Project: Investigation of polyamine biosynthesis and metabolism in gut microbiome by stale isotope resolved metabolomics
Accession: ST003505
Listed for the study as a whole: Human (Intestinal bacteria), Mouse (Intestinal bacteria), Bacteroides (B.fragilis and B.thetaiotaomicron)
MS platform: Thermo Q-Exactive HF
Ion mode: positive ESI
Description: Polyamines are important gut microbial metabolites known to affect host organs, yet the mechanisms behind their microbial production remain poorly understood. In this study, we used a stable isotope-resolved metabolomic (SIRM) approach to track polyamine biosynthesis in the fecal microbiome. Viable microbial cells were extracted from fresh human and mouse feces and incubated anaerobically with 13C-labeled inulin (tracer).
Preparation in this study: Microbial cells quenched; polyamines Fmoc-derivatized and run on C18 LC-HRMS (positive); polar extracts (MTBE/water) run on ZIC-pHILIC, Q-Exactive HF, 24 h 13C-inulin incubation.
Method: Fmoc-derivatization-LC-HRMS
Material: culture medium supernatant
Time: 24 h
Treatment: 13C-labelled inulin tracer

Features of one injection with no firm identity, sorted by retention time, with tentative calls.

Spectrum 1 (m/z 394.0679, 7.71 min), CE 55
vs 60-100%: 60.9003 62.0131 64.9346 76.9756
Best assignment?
Tentative composition C19H17KNO6+. This ion alone may not settle the call. Some main peaks are unassigned, so the spectrum may be mixed.

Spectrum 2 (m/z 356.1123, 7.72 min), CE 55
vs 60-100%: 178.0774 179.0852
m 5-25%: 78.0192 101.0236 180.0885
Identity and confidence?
Tentative composition C19H18NO6+. Confidence 0.80.
Fragment ions: m/z 179.0852 C14H11+ (C5H7NO6 lost) | m/z 178.0774 C14H10+• | m/z 101.0236 C4H5O3+ | m/z 78.0192 CH4NO3+

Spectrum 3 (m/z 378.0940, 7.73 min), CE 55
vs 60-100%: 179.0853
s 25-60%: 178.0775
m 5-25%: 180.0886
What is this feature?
Likely formula C19H17NO6 ([M+Na]+, ion C19H17NNaO6+). This ion alone may not settle the call. Confidence 0.75.
Fragment ions: m/z 179.0853 C14H11+ (C5H6NNaO6 lost) | m/z 178.0775 C14H10+•

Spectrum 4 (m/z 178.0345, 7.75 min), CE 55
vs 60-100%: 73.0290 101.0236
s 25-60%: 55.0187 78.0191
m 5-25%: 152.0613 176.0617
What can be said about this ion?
Tentative composition C5H8NO6+. Confidence 0.74.
Fragment ions: m/z 101.0236 C4H5O3+ (CH3NO3 lost) | m/z 78.0191 CH4NO3+ (C4H4O3 lost) | m/z 73.0290 C3H5O2+ (C2H3NO4 lost) | m/z 55.0187 C3H3O+ (C2H5NO5 lost)

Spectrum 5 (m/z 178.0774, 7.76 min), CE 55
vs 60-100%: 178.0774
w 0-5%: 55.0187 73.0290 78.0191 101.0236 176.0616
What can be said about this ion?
No confident match or formula. The spectrum may be mixed.

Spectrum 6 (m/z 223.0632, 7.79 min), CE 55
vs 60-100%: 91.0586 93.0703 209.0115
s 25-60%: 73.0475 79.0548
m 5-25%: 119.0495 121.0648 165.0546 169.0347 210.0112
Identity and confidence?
Low-mass fragments fit 121.0648 C8H9O+, 93.0703 C7H9+, 79.0548 C6H7+.

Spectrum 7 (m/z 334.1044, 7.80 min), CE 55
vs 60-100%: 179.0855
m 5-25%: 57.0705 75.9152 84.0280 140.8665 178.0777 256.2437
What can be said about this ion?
Likely formula C18H17NO4 ([M+Na]+, ion C18H17NNaO4+). This ion alone may not settle the call. Confidence 0.88.
Fragment ions: m/z 179.0855 C14H11+ (C4H6NNaO4 lost) | m/z 178.0777 C14H10+• | m/z 57.0705 C4H9+

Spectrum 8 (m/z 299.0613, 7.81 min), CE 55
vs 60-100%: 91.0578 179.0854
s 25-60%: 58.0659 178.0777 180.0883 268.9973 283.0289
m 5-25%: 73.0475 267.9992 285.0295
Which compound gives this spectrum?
Ranked ion formulas (unconfirmed): C12H16N2O3PS+ (39% of fragment height).
